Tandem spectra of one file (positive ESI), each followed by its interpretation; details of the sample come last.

spec = Spectrum(spectrum_id="F1", precursor_mz=376.3207, collision_energy=27.5, mz_values=[55.0180, 55.0546, 57.0700, 67.0541, 69.0696, 71.0855, 79.0544, 81.0695, 86.0964, 88.0747, 88.1120, 93.0695, 95.0487, 95.0855, 97.0645, 99.0798, 107.0850, 109.0644, 158.9788, 165.1270, 201.1255, 217.9615, 224.1980, 278.2472, 327.0709, 353.1977, 369.3505, 376.3200], intensity_values=[7, 9, 23, 12, 14, 55, 6, 9, 7, 7, 100, 12, 12, 22, 7, 6, 12, 34, 7, 95, 6, 6, 6, 9, 8, 26, 6, 67], ann=["C3H3O+", "C4H7+", "C4H9+", "C5H7+", "C5H9+", "C5H11+", "C6H7+", "C6H9+", "C5H12N+", "C4H10NO+", "C5H14N+", "C7H9+", "C6H7O+", "C7H11+", "C6H9O+", "C6H11O+", "C8H11+", "C7H9O+", "", "C11H17O+", "", "", "", "C18H32NO+ loss of C6H10O", "", "", "", "C24H42NO2+ (precursor)"])
-> Likely formula C24H41NO2 ([M+H]+, ion C24H42NO2+). (p = 0.72).

spec = Spectrum(spectrum_id="F2", precursor_mz=388.3056, collision_energy=27.5, mz_values=[55.0545, 67.0543, 69.0698, 79.0541, 81.0698, 83.0854, 91.0541, 93.0697, 95.0487, 95.0854, 105.0697, 107.0854, 109.1010, 117.0698, 119.0853, 121.1010, 123.1168, 131.0854, 133.1011, 135.1164, 145.1013, 147.1166, 149.1324, 163.1478, 173.1324, 243.2107, 261.2207, 353.2683], intensity_values=[16, 100, 16, 62, 86, 9, 29, 81, 8, 61, 22, 46, 21, 10, 12, 28, 8, 25, 8, 20, 15, 11, 19, 12, 11, 26, 49, 18], ann=["C4H7+", "C5H7+", "C5H9+", "C6H7+", "C6H9+", "C6H11+", "C7H7+", "C7H9+", "C6H7O+", "C7H11+", "C8H9+", "C8H11+", "C8H13+", "C9H9+", "C9H11+", "C9H13+", "C9H15+", "C10H11+", "C10H13+", "C10H15+", "C11H13+", "C11H15+", "C11H17+", "C12H19+", "C13H17+", "C18H27+ loss of C3H15NO5", "C18H29O+ loss of C3H13NO4", "C21H37O4+ loss of H2O + NH3"])
-> Likely formula C21H38O5 ([M+NH4]+, ion C21H42NO5+). (p = 0.96).

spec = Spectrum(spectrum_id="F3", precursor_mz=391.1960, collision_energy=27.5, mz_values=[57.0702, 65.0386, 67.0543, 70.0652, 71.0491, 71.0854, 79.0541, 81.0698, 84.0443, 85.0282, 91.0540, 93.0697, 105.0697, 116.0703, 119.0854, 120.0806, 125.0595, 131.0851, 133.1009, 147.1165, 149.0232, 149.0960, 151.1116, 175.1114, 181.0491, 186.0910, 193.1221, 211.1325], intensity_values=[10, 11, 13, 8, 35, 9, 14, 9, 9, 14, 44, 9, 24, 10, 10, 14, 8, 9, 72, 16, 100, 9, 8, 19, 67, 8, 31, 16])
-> Precursor loses C6H12O6 to 211.1325. Fragments with one fitting formula: 151.1116 C10H15O+, 149.0960 C10H13O+, 147.1165 C11H15+, 133.1009 C10H13+, 131.0851 C10H11+, 125.0595 C7H9O2+, 120.0806 C8H10N+, 119.0854 C9H11+, 116.0703 C5H10NO2+, 105.0697 C8H9+, 93.0697 C7H9+, 91.0540 C7H7+, 85.0282 C4H5O2+, 84.0443 C4H6NO+, 81.0698 C6H9+, 79.0541 C6H7+, 71.0854 C5H11+, 71.0491 C4H7O+, 70.0652 C4H8N+, 67.0543 C5H7+, 65.0386 C5H5+, 57.0702 C4H9+. Commonly read as 91.0540 (benzyl or tropylium), though other structures fit. No formula scored well. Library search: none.

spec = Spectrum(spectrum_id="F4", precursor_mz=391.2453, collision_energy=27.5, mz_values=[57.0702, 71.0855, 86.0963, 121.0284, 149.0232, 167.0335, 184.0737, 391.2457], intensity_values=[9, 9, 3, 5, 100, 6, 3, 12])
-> Fragments with one fitting formula: 71.0855 C5H11+, 57.0702 C4H9+. No formula scored well. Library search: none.

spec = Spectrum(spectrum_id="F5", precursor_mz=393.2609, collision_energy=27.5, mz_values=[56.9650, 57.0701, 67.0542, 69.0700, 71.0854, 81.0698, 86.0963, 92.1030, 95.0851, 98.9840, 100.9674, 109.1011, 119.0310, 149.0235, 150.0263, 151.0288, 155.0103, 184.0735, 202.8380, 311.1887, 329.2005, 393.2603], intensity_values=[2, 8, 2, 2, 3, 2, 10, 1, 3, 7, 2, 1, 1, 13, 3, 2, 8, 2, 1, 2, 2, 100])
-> Fragments with one fitting formula: 109.1011 C8H13+, 95.0851 C7H11+, 86.0963 C5H12N+, 81.0698 C6H9+, 71.0854 C5H11+, 69.0700 C5H9+, 67.0542 C5H7+, 57.0701 C4H9+. No formula scored well. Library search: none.

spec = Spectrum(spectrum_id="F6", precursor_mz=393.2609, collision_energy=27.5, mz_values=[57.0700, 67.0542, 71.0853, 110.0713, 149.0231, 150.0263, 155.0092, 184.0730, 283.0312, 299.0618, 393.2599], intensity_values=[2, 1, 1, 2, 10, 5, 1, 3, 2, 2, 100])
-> Fragments with one fitting formula: 110.0713 C5H8N3+, 71.0853 C5H11+, 67.0542 C5H7+, 57.0700 C4H9+. Commonly read as 110.0713 (histidine immonium), though other structures fit. No formula scored well. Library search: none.

spec = Spectrum(spectrum_id="F7", precursor_mz=405.1176, collision_energy=27.5, mz_values=[57.0337, 61.0286, 69.0334, 73.0283, 85.0284, 91.0540, 107.0488, 119.0489, 121.0281, 123.0436, 123.0801, 147.0439, 153.0180, 171.0284, 195.0283, 231.0281, 249.0388, 273.0750, 274.0785], intensity_values=[19, 4, 3, 30, 4, 3, 3, 15, 3, 4, 4, 50, 100, 3, 2, 2, 4, 96, 3], ann=["C3H5O+", "C2H5O2+", "", "C3H5O2+", "", "", "", "C8H7O+", "", "C7H7O2+", "C8H11O+", "C9H7O2+", "C7H5O4+", "", "", "", "", "C15H13O5+ loss of C5H8O4", ""])
-> [M+H]+ of C20H20O9; a weak lead is Naringenin-7-O-xylopyranoside, O=C1CC(c2ccc(O)cc2)Oc2cc(OC3OCC(O)C(O)C3O)cc(O)c21 or something close to it. Likely class: Flavonoids. (p = 0.50).
Structure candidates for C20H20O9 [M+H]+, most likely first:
- Naringenin-7-O-xylopyranoside, O=C1CC(c2ccc(O)cc2)Oc2cc(OC3OCC(O)C(O)C3O)cc(O)c21 21%
- Chalconaringenin 2'-xyloside, O=C(C=Cc1ccc(O)cc1)c1c(O)cc(O)cc1OC1OCC(O)C(O)C1O 8%
- something else 71%

spec = Spectrum(spectrum_id="F8", precursor_mz=406.3525, collision_energy=27.5, mz_values=[55.0545, 57.0701, 58.0654, 70.0651, 71.0854, 77.0388, 84.0805, 87.1019, 88.0757, 89.0593, 102.0912, 109.0648, 114.0914, 131.0755, 132.1017, 160.8237, 176.1278, 191.0381, 220.1544, 238.1647, 242.2476, 256.2632, 300.2901, 406.3520], intensity_values=[1, 11, 1, 23, 2, 1, 1, 1, 15, 5, 3, 1, 12, 1, 24, 1, 14, 1, 3, 8, 2, 11, 2, 100], ann=["C4H7+", "C4H9+", "C3H8N+", "C4H8N+", "C5H11+", "C6H5+", "C5H10N+", "", "C4H10NO+", "", "C5H12NO+", "C7H9O+", "C6H12NO+", "", "C6H14NO2+", "", "C8H18NO3+", "", "C10H22NO4+ loss of C12H26O", "C10H24NO5+ loss of C12H24", "C15H32NO+ loss of C7H16O4", "C16H34NO+ loss of C6H14O4", "C18H38NO2+ loss of C4H10O3", "C22H48NO5+ (precursor)"])
-> Likely formula C22H48NO5 ([M]+, ion C22H48NO5+). Likely class: Organonitrogen compounds. (p = 0.76).
Structure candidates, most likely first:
- CCCCCCCCCCCC[N+](CCO)(CCOCCO)CCOCCO as [M]+ (in silico) 10%
- CCCCCCCCCCCCN(CCO)CCOCCOCCOCCO as [M+H]+ 7%
- something else 83%

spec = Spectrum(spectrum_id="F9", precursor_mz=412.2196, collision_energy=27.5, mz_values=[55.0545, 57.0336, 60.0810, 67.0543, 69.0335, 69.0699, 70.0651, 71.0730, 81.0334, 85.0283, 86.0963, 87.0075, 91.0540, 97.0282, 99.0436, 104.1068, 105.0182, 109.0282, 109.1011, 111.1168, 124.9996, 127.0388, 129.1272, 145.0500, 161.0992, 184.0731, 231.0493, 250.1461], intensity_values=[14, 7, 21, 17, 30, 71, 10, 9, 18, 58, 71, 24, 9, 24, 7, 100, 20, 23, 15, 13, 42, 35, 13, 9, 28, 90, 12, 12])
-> Fragments with one fitting formula: 129.1272 C8H17O+, 127.0388 C6H7O3+, 111.1168 C8H15+, 109.1011 C8H13+, 109.0282 C6H5O2+, 105.0182 C3H5O4+, 104.1068 C5H14NO+, 99.0436 C5H7O2+, 97.0282 C5H5O2+, 91.0540 C7H7+, 87.0075 C3H3O3+, 86.0963 C5H12N+, 85.0283 C4H5O2+, 81.0334 C5H5O+, 70.0651 C4H8N+, 69.0699 C5H9+, 69.0335 C4H5O+, 67.0543 C5H7+, 60.0810 C3H10N+, 57.0336 C3H5O+, 55.0545 C4H7+. Commonly read as 104.1068 (choline), 85.0283 (the acylcarnitine marker), though other structures fit. No formula scored well. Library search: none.

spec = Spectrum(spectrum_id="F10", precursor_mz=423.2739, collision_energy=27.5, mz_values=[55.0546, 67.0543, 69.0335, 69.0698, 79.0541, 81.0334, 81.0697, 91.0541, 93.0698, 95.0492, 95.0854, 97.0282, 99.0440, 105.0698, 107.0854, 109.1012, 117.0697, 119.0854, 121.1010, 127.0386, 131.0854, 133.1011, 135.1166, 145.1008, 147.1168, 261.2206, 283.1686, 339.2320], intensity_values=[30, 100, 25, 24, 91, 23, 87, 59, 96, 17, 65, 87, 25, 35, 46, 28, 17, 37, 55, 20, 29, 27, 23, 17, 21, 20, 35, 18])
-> Precursor loses C6H10O5 to 261.2206. Fragments with one fitting formula: 147.1168 C11H15+, 145.1008 C11H13+, 135.1166 C10H15+, 133.1011 C10H13+, 131.0854 C10H11+, 127.0386 C6H7O3+, 121.1010 C9H13+, 119.0854 C9H11+, 117.0697 C9H9+, 109.1012 C8H13+, 107.0854 C8H11+, 105.0698 C8H9+, 99.0440 C5H7O2+, 97.0282 C5H5O2+, 95.0854 C7H11+, 95.0492 C6H7O+, 93.0698 C7H9+, 91.0541 C7H7+, 81.0697 C6H9+, 81.0334 C5H5O+, 79.0541 C6H7+, 69.0698 C5H9+, 69.0335 C4H5O+, 67.0543 C5H7+, 55.0546 C4H7+. Commonly read as 91.0541 (benzyl or tropylium), though other structures fit. No formula scored well. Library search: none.

spec = Spectrum(spectrum_id="F11", precursor_mz=425.1815, collision_energy=27.5, mz_values=[85.0282, 85.0396, 91.0540, 99.0438, 103.0387, 118.0649, 119.0490, 127.0388, 130.0649, 132.0806, 136.0755, 137.0789, 144.0807, 146.0599, 147.0439, 148.0755, 151.0388, 159.0915, 170.0593, 187.0861, 188.0702, 193.0969, 205.0968, 216.1132, 221.0913, 244.1074, 262.1183, 425.1802], intensity_values=[3, 5, 32, 2, 2, 8, 22, 3, 8, 17, 100, 2, 8, 36, 3, 5, 2, 20, 4, 3, 67, 3, 26, 5, 4, 3, 17, 5], ann=["", "C3H5N2O+", "C7H7+", "", "", "C8H8N+", "C8H7O+", "", "C9H8N+", "C9H10N+", "C8H10NO+", "", "C10H10N+", "C9H8NO+", "", "C9H10NO+", "", "C10H11N2+", "C11H8NO+", "", "C11H10NO2+", "", "C11H13N2O2+", "C12H14N3O+", "", "", "C13H16N3O3+ loss of C9H9NO2", "C22H25N4O5+ (precursor)"])
-> [M+H]+ of C22H24N4O5; a weak lead is NC(Cc1ccc(O)cc1)C(=O)NCC(=O)NC(Cc1c[nH]c2ccccc12)C(=O)O or something close to it. (p = 0.66).
Structure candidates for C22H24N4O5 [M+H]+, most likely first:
- NC(Cc1ccc(O)cc1)C(=O)NCC(=O)NC(Cc1c[nH]c2ccccc12)C(=O)O 66%
- something else 34%

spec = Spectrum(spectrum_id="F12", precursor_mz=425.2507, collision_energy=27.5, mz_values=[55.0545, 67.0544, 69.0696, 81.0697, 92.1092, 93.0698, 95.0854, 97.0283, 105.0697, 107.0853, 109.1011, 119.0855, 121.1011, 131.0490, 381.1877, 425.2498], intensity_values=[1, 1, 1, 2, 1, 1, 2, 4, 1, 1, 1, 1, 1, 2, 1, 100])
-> Fragments with one fitting formula: 121.1011 C9H13+, 119.0855 C9H11+, 109.1011 C8H13+, 107.0853 C8H11+, 105.0697 C8H9+, 97.0283 C5H5O2+, 95.0854 C7H11+, 93.0698 C7H9+, 81.0697 C6H9+, 69.0696 C5H9+, 67.0544 C5H7+, 55.0545 C4H7+. Candidate ion formulas, none certain: C21H38NaO7+ (93% of fragment height). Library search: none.

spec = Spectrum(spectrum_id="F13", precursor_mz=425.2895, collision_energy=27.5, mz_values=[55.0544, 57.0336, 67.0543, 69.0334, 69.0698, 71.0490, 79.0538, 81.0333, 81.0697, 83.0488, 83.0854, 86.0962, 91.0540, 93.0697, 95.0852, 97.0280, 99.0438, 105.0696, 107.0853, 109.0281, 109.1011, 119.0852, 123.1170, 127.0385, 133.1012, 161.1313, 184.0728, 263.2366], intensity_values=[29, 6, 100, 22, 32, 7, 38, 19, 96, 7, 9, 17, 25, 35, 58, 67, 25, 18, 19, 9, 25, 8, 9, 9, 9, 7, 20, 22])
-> Precursor loses C6H10O5 to 263.2366. Fragments with one fitting formula: 133.1012 C10H13+, 123.1170 C9H15+, 119.0852 C9H11+, 109.1011 C8H13+, 109.0281 C6H5O2+, 107.0853 C8H11+, 105.0696 C8H9+, 99.0438 C5H7O2+, 97.0280 C5H5O2+, 95.0852 C7H11+, 93.0697 C7H9+, 91.0540 C7H7+, 86.0962 C5H12N+, 83.0854 C6H11+, 83.0488 C5H7O+, 81.0697 C6H9+, 81.0333 C5H5O+, 79.0538 C6H7+, 71.0490 C4H7O+, 69.0698 C5H9+, 69.0334 C4H5O+, 67.0543 C5H7+, 57.0336 C3H5O+, 55.0544 C4H7+. Commonly read as 91.0540 (benzyl or tropylium), though other structures fit. No formula scored well. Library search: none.

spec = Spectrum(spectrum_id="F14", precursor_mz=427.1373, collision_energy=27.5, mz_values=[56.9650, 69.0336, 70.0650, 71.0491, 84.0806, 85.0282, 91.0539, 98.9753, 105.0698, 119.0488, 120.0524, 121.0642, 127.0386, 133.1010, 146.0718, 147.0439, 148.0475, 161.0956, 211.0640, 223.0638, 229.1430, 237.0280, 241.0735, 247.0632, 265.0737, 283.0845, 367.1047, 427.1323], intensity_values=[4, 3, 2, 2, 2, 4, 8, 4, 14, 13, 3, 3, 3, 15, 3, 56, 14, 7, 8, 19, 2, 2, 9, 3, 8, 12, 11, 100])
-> Fragments with one fitting formula: 133.1010 C10H13+, 127.0386 C6H7O3+, 105.0698 C8H9+, 91.0539 C7H7+, 85.0282 C4H5O2+. No formula scored well. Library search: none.

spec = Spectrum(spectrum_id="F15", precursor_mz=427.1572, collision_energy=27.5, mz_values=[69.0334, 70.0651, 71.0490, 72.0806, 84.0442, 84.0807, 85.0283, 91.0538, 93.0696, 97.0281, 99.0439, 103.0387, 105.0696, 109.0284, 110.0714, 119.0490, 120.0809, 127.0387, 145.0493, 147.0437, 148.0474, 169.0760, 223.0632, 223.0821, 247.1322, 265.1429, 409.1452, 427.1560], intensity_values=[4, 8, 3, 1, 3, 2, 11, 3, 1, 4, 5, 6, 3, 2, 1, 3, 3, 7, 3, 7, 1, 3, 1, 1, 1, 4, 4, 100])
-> Precursor loses H2O to 409.1452. Candidate ion formulas, none certain: C16H23N6O8+ (100% of fragment height). The first would be C16H22N6O8 as [M+H]+. If C16H23N6O8+: main product ions: 409.1452 C16H21N6O7+, 223.0821 C9H11N4O3+, 169.0760 C11H9N2+, 147.0437 C9H7O2+, 145.0493 C6H9O4+, 127.0387 C6H7O3+, 120.0809 C8H10N+, 119.0490 C8H7O+, 110.0714 C5H8N3+, 109.0284 C6H5O2+, 105.0696 C8H9+, 103.0387 C4H7O3+, 99.0439 C5H7O2+, 97.0281 C5H5O2+, 93.0696 C7H9+, 91.0538 C7H7+, 85.0283 C4H5O2+, 84.0807 C5H10N+, 84.0442 C4H6NO+, 72.0806 C4H10N+, 71.0490 C4H7O+, 70.0651 C4H8N+, 69.0334 C4H5O+. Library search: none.

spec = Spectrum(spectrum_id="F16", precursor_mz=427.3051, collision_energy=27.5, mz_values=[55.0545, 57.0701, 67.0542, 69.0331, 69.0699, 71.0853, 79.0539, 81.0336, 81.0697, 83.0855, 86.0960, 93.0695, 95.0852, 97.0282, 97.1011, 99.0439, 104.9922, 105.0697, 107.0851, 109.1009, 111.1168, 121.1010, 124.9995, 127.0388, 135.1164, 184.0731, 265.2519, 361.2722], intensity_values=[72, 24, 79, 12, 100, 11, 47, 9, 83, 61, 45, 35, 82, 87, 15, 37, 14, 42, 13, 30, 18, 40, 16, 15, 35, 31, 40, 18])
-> Precursor loses C6H10O5 to 265.2519. Fragments with one fitting formula: 135.1164 C10H15+, 127.0388 C6H7O3+, 121.1010 C9H13+, 111.1168 C8H15+, 109.1009 C8H13+, 107.0851 C8H11+, 105.0697 C8H9+, 99.0439 C5H7O2+, 97.1011 C7H13+, 97.0282 C5H5O2+, 95.0852 C7H11+, 93.0695 C7H9+, 86.0960 C5H12N+, 83.0855 C6H11+, 81.0697 C6H9+, 81.0336 C5H5O+, 79.0539 C6H7+, 71.0853 C5H11+, 69.0699 C5H9+, 69.0331 C4H5O+, 67.0542 C5H7+, 57.0701 C4H9+, 55.0545 C4H7+. No formula scored well. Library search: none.

spec = Spectrum(spectrum_id="F17", precursor_mz=431.1925, collision_energy=27.5, mz_values=[70.0651, 84.0443, 84.0808, 85.0282, 86.0964, 97.0396, 102.0550, 111.0551, 116.0705, 125.0708, 130.0650, 132.0806, 139.0500, 153.0659, 157.0607, 158.0838, 159.0915, 169.0758, 170.0596, 180.0805, 187.0865, 225.1018, 243.1131, 270.1227, 280.1079, 288.1339, 298.1181, 316.1286], intensity_values=[85, 61, 7, 9, 6, 19, 11, 14, 100, 10, 29, 59, 45, 7, 74, 23, 72, 17, 19, 6, 22, 16, 8, 20, 8, 32, 26, 18], ann=["C4H8N+", "C4H6NO+", "C5H10N+", "C4H5O2+", "C5H12N+", "C4H5N2O+", "C4H8NO2+", "C5H7N2O+", "C5H10NO2+", "C6H9N2O+", "C9H8N+", "C9H10N+", "C6H7N2O2+", "C7H9N2O2+", "C6H9N2O3+", "C10H10N2+•", "C10H11N2+", "C11H9N2+", "C11H8NO+", "C13H10N+", "C11H11N2O+", "C14H13N2O+", "C14H15N2O2+ loss of C7H12N2O4", "C15H16N3O2+ loss of C6H11NO4", "C16H14N3O2+ loss of C5H13NO4", "C15H18N3O3+ loss of C6H9NO3", "C16H16N3O3+ loss of C5H11NO3", "C16H18N3O4+ loss of C5H9NO2"])
-> Likely NC(CCC(=O)O)C(=O)NC(Cc1c[nH]c2ccccc12)C(=O)N1CCCC1C(=O)O or a close isomer (C21H26N4O6, [M+H]+). Likely class: Carboxylic acids and derivatives. (p = 0.82).
Structure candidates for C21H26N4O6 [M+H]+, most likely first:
- NC(CCC(=O)O)C(=O)NC(Cc1c[nH]c2ccccc12)C(=O)N1CCCC1C(=O)O 82%
- something else 18%

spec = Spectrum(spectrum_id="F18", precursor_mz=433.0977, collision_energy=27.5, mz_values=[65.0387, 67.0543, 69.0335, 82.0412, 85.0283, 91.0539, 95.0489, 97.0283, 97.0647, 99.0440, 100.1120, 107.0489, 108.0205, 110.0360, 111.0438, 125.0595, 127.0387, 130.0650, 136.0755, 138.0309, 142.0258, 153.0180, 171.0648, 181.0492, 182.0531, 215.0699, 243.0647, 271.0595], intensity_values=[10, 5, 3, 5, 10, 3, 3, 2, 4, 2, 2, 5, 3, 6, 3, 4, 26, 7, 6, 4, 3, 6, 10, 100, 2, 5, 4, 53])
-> Candidate ion formulas, none certain: C17H21O13+ (92% of fragment height). If C17H21O13+: fragments: 271.0595 C15H11O5+, 215.0699 C13H11O3+, 181.0492 C9H9O4+, 171.0648 C8H11O4+, 153.0180 C7H5O4+, 127.0387 C6H7O3+, 125.0595 C7H9O2+, 107.0489 C7H7O+, 85.0283 C4H5O2+, 67.0543 C5H7+, 65.0387 C5H5+. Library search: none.

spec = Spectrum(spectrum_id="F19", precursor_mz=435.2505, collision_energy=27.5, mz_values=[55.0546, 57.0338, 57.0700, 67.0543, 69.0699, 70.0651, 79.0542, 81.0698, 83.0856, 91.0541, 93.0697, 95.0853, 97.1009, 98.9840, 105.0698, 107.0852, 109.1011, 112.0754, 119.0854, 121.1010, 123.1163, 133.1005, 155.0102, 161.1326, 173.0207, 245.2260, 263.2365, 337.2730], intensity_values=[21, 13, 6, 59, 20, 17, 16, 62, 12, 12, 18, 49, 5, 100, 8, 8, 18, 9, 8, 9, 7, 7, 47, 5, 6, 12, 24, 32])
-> Precursor loses H3PO4 to 337.2730. Fragments with one fitting formula: 133.1005 C10H13+, 123.1163 C9H15+, 121.1010 C9H13+, 119.0854 C9H11+, 112.0754 C6H10NO+, 109.1011 C8H13+, 107.0852 C8H11+, 105.0698 C8H9+, 97.1009 C7H13+, 95.0853 C7H11+, 93.0697 C7H9+, 91.0541 C7H7+, 83.0856 C6H11+, 81.0698 C6H9+, 79.0542 C6H7+, 70.0651 C4H8N+, 69.0699 C5H9+, 67.0543 C5H7+, 57.0700 C4H9+, 57.0338 C3H5O+, 55.0546 C4H7+. Commonly read as 70.0651 (proline immonium), though other structures fit. No formula scored well. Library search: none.

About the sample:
Organism listed for the study: Glycine max
Instrument: Q Exactive
Dataset: Reference metabolome of Glycine max, several tissues, redundant spectra removed
